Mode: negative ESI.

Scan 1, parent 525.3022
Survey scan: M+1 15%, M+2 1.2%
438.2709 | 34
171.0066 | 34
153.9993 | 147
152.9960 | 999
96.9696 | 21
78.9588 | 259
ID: Probably LPS 18:0, C24H48NO9P, as [M-H]-. What was isolated is the M+1 isotope of that ion. Elutes at 12.5 min.

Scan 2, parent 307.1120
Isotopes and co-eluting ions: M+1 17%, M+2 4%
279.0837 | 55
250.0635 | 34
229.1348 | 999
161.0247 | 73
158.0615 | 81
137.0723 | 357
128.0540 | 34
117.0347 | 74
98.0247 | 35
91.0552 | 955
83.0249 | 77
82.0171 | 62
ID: [M-H]- of C15H20N2O3S; a weak lead is benzylpenilloic acid, CC1(C)SC(CNC(=O)Cc2ccccc2)NC1C(=O)O or something close to it. Class: Carboxylic acids and derivatives. Elutes at 12.3 min.
Structure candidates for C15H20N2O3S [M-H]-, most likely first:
  benzylpenilloic acid, CC1(C)SC(CNC(=O)Cc2ccccc2)NC1C(=O)O (0.38)
  CC1(C)CNC(C(NC(=O)Cc2ccccc2)C(=O)O)S1 (0.03)
  not listed (0.59)
Fragment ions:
  229.1348: C14H17N2O-
  161.0247: C9H5O3-
  158.0615: C10H8NO-
  137.0723: C7H9N2O-
  117.0347: C8H5O-
  91.0552: C7H7-
  83.0249: C3H3N2O-

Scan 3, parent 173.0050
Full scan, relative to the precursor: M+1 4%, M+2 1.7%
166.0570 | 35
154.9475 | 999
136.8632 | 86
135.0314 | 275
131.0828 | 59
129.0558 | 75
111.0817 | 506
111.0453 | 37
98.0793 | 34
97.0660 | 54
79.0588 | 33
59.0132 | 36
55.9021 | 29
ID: Best ion formula, uncertain: C5H4ClN4O-. What was isolated is the M+2 isotope of that ion. Elutes at 12.1 min.

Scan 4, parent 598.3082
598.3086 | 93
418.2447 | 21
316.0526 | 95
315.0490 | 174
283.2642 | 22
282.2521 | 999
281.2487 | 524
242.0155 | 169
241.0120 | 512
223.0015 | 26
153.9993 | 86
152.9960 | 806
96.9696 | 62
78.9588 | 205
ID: Composition C27H50O12P-; not identified further. Class: Glycerophospholipids. What was isolated is the M+1 isotope of that ion. Elutes at 11.7 min.

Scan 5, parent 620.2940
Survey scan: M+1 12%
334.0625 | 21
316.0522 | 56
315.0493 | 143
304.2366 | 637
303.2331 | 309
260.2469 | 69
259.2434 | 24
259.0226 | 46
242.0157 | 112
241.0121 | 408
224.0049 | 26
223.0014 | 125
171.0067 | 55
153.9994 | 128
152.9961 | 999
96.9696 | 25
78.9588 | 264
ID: A weak lead: LPI 20:4, C29H49O12P, [M-H]-. What was isolated is the M+1 isotope of that ion. Elutes at 12.6 min.

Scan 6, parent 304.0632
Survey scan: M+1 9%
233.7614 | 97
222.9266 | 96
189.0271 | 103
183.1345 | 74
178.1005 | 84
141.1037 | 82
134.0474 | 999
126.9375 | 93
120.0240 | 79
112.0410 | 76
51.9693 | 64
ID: [M+Cl]- of C10H13N5O4; best candidate, uncertain: Adenosine, Nc1ncnc2c1ncn2C1OC(CO)C(O)C1O. What was isolated is the M+2 isotope of that ion. Elutes at 12.2 min.

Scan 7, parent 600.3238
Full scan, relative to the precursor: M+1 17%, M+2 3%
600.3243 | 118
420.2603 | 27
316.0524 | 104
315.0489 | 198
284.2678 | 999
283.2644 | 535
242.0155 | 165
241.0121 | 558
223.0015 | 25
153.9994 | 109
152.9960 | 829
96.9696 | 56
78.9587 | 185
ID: Composition C27H52O12P-; not identified further. Class: Glycerophospholipids. What was isolated is the M+1 isotope of that ion. Elutes at 12.7 min.

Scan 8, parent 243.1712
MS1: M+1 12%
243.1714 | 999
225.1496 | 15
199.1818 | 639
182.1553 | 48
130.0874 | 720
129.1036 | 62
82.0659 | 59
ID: Ion C12H23N2O3-, likely [M-H]- of C12H24N2O3; structure open. Class: Carboxylic acids and derivatives. Elutes at 13.2 min.
Structure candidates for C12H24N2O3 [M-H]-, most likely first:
  Leucylleucine, CC(C)CC(N)C(=O)NC(CC(C)C)C(=O)O (0.30)
  H-Leu-Ile-OH, CCC(C)C(NC(=O)C(N)CC(C)C)C(=O)O (0.13)
  H-Ile-Leu-OH, CCC(C)C(N)C(=O)NC(CC(C)C)C(=O)O (0.05)
  Isoleucylisoleucine, CCC(C)C(N)C(=O)NC(C(=O)O)C(C)CC (0.04)
  not listed (0.48)
Fragment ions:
  243.1714: C12H23N2O3- (precursor)
  199.1818: C11H23N2O-
  182.1553: C11H20NO-
  130.0874: C6H12NO2-
  129.1036: C6H13N2O-
  82.0659: C5H8N-

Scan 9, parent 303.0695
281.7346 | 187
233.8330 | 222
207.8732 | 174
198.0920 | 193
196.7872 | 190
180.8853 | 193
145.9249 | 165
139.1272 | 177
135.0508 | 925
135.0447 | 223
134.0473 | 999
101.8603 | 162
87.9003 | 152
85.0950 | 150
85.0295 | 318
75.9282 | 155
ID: By mass alone: 85.0295 C4H5O2-. Elutes at 12.2 min.

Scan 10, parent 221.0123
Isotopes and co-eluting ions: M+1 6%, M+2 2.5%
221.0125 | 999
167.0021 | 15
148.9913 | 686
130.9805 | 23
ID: Reads as metal adduct ion. Elutes at 12.2 min.

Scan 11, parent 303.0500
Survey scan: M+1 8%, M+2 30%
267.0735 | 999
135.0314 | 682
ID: Likely Inosine, O=c1nc[nH]c2c1ncn2C1OC(CO)C(O)C1O (C10H12N4O5, [M+Cl]-). Elutes at 13.2 min.
Structure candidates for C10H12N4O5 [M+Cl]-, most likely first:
  Inosine, O=c1nc[nH]c2c1ncn2C1OC(CO)C(O)C1O (0.78)
  not listed (0.22)
Fragment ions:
  267.0735: C10H11N4O5-
  135.0314: C5H3N4O- (*n1cnc2c(=O)nc[nH]c21)

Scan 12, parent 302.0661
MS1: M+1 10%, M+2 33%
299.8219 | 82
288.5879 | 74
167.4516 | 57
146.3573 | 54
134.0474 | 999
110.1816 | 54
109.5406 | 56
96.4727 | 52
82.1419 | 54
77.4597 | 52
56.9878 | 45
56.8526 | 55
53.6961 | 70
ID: [M+Cl]- of C10H13N5O4; best candidate, uncertain: Adenosine, Nc1ncnc2c1ncn2C1OC(CO)C(O)C1O. Elutes at 12.0 min.
Structure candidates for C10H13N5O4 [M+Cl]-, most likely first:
  Adenosine, Nc1ncnc2c1ncn2C1OC(CO)C(O)C1O (0.63)
  not listed (0.37)
Fragment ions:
  134.0474: C5H4N5-

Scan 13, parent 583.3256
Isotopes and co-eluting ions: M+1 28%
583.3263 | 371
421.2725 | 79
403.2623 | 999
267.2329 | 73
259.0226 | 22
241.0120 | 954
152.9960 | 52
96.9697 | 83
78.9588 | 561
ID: Ion C27H52O11P-, likely [M-H]- of C27H53O11P; structure open. Class: Glycerophospholipids. Elutes at 11.8 min.
Fragment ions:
  583.3263: C27H52O11P- (precursor)
  421.2725: C21H42O6P-
  403.2623: C21H40O5P-
  267.2329: C17H31O2-
  241.0120: C6H10O8P-
  152.9960: C3H6O5P-
  96.9697: H2O4P-
  78.9588: O3P-

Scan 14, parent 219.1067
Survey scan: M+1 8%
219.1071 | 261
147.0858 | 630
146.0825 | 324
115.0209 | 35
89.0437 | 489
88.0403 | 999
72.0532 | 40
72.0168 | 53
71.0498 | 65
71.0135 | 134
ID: Likely pantothenic acid, CC(C)(CO)C(O)C(=O)NCCC(=O)O (C9H17NO5, [M-H]-). Class: Organooxygen compounds. What was isolated is the M+1 isotope of that ion. Elutes at 12.6 min.

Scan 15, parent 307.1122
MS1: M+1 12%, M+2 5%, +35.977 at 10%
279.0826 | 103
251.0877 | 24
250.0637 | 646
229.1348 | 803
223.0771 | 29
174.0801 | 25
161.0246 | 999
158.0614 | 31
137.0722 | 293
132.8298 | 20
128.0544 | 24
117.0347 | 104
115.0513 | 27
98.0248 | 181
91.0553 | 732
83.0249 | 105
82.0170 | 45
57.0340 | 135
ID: [M-H]- of C15H20N2O3S; best candidate, uncertain: benzylpenilloic acid, CC1(C)SC(CNC(=O)Cc2ccccc2)NC1C(=O)O. Class: Carboxylic acids and derivatives. Elutes at 11.7 min.
Structure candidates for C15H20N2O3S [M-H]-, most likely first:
  benzylpenilloic acid, CC1(C)SC(CNC(=O)Cc2ccccc2)NC1C(=O)O (0.54)
  CC1(C)CNC(C(NC(=O)Cc2ccccc2)C(=O)O)S1 (0.03)
  not listed (0.43)
Fragment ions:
  229.1348: C14H17N2O-
  161.0246: C9H5O3-
  137.0722: C7H9N2O-
  117.0347: C8H5O-
  98.0248: C4H4NO2-
  91.0553: C7H7-
  83.0249: C3H3N2O-
  57.0340: C3H5O-

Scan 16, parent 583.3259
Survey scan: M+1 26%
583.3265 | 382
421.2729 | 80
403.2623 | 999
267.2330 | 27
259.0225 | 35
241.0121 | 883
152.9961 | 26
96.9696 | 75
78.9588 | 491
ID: Ion C27H52O11P-, likely [M-H]- of C27H53O11P; structure open. Class: Glycerophospholipids. Elutes at 12.9 min.
Fragment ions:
  583.3265: C27H52O11P- (precursor)
  421.2729: C21H42O6P-
  403.2623: C21H40O5P-
  241.0121: C6H10O8P-
  96.9696: H2O4P-
  78.9588: O3P-

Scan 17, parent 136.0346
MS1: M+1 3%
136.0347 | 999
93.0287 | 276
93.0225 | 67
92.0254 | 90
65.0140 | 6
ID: Composition C5H3N4O-; not identified further. What was isolated is the M+1 isotope of that ion. Elutes at 11.8 min.

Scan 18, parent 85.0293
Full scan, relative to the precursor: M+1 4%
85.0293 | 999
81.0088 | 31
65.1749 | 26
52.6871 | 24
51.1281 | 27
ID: Composition C4H5O2-; not identified further. May be an in-source fragment. Elutes at 11.9 min.

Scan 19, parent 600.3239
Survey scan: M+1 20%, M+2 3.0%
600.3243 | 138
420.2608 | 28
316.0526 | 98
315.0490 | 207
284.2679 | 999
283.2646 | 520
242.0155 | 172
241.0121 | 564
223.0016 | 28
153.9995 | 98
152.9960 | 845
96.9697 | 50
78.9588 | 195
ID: Composition C27H52O12P-; not identified further. What was isolated is the M+1 isotope of that ion. Elutes at 11.7 min.

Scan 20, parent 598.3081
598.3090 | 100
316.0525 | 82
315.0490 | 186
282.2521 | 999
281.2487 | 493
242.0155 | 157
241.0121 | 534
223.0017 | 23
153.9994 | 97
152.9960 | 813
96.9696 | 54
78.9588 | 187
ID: Composition C27H50O12P-; not identified further. Class: Glycerophospholipids. What was isolated is the M+1 isotope of that ion. Elutes at 12.8 min.

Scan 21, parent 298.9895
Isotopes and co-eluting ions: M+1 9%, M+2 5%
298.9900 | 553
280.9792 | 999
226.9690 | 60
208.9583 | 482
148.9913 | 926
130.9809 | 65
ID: Reads as inorganic or metal-containing ion. Elutes at 12.3 min.

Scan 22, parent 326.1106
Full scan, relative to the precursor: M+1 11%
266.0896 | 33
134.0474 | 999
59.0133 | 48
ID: Likely Adenosine, Nc1ncnc2c1ncn2C1OC(CO)C(O)C1O (C10H13N5O4, [M+CH3COO]-). Class: Purine nucleosides. Elutes at 12.3 min.
Structure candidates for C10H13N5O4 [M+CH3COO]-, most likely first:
  Adenosine, Nc1ncnc2c1ncn2C1OC(CO)C(O)C1O (0.72)
  not listed (0.28)
Fragment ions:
  134.0474: C5H4N5- deprotonated adenine
  59.0133: C2H3O2-

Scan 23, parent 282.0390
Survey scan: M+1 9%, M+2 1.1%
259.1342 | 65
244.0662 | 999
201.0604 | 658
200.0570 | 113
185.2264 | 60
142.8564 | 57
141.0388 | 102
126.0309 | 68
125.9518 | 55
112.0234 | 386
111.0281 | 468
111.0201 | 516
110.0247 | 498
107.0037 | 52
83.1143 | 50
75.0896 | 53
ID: By mass alone: 111.0201 C4H3N2O2-, 110.0247 C5H4NO2-. Elutes at 12.0 min.

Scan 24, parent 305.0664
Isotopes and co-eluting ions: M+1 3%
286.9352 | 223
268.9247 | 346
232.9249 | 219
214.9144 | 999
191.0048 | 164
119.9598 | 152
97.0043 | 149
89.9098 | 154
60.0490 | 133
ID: Reads as inorganic or metal-containing ion. Elutes at 12.2 min.

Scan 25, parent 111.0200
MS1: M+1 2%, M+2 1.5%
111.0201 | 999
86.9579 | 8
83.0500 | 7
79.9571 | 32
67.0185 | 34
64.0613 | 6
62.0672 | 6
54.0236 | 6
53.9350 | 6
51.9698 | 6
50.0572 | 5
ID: Ion C4H3N2O2-, likely [M-H]- of C4H4N2O2; structure open. Elutes at 12.0 min.

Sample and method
Organism: Mus musculus
Acquired on: Thermo Exactive Plus Orbitrap
Study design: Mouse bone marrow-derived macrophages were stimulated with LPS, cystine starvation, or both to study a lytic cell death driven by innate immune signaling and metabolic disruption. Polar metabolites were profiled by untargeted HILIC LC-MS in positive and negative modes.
Material: bone marrow-derived macrophages
Method: HILIC, negative mode
Treatment: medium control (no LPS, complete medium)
Genotype: wild type
Time: 9 h
Study: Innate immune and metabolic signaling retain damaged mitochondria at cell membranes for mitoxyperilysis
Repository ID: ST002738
